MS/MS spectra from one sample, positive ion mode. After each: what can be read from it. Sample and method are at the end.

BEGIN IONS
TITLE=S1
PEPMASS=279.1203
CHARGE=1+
279.1206 999 C13H20NaO5+ (precursor)
221.1153 245 C11H18NaO3+
261.1479 85
125.0212 55 C4H6NaO3+
233.1175 54
149.0236 54 C8H5O3+
173.0967 53 C12H13O+
215.1436 52
149.0964 49 C10H13O+
109.0648 46 C7H9O+
END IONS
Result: Tentative composition C13H20NaO5+. Estimated probability 0.84. Retention 6.0 min.

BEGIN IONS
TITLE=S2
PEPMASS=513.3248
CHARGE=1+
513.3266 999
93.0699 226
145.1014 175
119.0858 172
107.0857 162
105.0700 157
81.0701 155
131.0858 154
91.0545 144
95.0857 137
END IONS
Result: Low-mass fragments fit 145.1014 C11H13+, 131.0858 C10H11+, 119.0858 C9H11+, 107.0857 C8H11+, 105.0700 C8H9+, 95.0857 C7H11+, 93.0699 C7H9+, 91.0545 C7H7+, 81.0701 C6H9+. Often a marker: 91.0545 (benzyl or tropylium); isomers are possible. Retention 6.1 min.

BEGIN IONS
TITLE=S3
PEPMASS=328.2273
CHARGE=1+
328.2273 999 C21H30NO2+ (precursor)
229.1829 551 C16H23N+•
214.1594 126 C15H20N+
311.1483 28
212.1435 26 C15H18N+
END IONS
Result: Tentative composition C21H30NO2+. Estimated probability 0.80. Retention 6.0 min.

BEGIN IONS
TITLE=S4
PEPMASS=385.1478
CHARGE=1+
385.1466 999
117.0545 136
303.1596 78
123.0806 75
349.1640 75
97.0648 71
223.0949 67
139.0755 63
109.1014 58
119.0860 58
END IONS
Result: Precursor loses C6H10O5 to 223.0949. Low-mass fragments fit 123.0806 C8H11O+, 119.0860 C9H11+, 117.0545 C5H9O3+, 109.1014 C8H13+. Retention 6.0 min.

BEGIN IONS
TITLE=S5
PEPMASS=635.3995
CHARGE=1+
635.4006 999 C31H56N4NaO8+ (precursor)
89.0599 347
133.0862 171
87.0442 92 C4H7O2+
507.3541 70
177.1127 64
80.0548 30
124.0806 19
377.2047 18
146.0942 17 C8H13NNa+
END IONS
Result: C31H56N4NaO8+; most likely C31H56N4O8 as [M+Na]+. No structure assigned. This ion alone may not settle the call. Estimated probability 0.82. Retention 5.9 min.

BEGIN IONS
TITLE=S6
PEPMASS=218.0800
176.0708 999 C10H10NO2+
158.0602 213 C10H8NO+
118.0652 205 C8H8N+
130.0653 156 C9H8N+
END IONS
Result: Tentatively 3-Acetoxyacylindole, CC(=O)OCC(=O)c1c[nH]c2ccccc12 or a related isomer (C12H11NO3, [M+H]+). Estimated probability 0.64. Retention 6.1 min.
Chance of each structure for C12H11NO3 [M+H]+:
3-Acetoxyacylindole, CC(=O)OCC(=O)c1c[nH]c2ccccc12: 41%
something else: 59%

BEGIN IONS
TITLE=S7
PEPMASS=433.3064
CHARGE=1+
433.3063 999 C25H41N2O4+ (precursor)
375.2357 442
211.1121 124 C15H15O+
119.0858 121 C9H11+
318.0891 116
123.0806 109 C8H11O+
81.0702 102 C6H9+
109.0284 101 C6H5O2+
121.0646 99 C8H9O+
415.2975 93 C25H39N2O3+
END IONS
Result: Tentative composition C25H41N2O4+. Estimated probability 0.63. Retention 6.1 min.
Chance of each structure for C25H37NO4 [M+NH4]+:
Bimatoprost, CCNC(=O)CCCC=CCC1C(O)CC(O)C1C=CC(O)CCc1ccccc1: 30%
something else: 70%

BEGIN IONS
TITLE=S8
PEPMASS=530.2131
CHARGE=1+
323.1237 999 C15H19N2O6+
190.0863 390 C11H12NO2+
263.1027 328 C13H15N2O4+
291.0969 279 C14H15N2O5+
512.2033 140 C26H30N3O8+
375.1181 101 C18H19N2O7+
347.1253 89 C17H19N2O6+
103.0391 83 C4H7O3+
245.0929 67 C13H13N2O3+
217.0976 63 C12H13N2O2+
END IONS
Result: Tentative composition C26H32N3O9+. Estimated probability 0.51. Retention 5.8 min.

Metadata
Sample origin: Pseudo-nitzschia galaxiae
MS platform: Q-Exactive
Material: culture dissolved organic matter
Extract: filtered (DOM)
Dataset: Pseudonitzschia Metabolomes
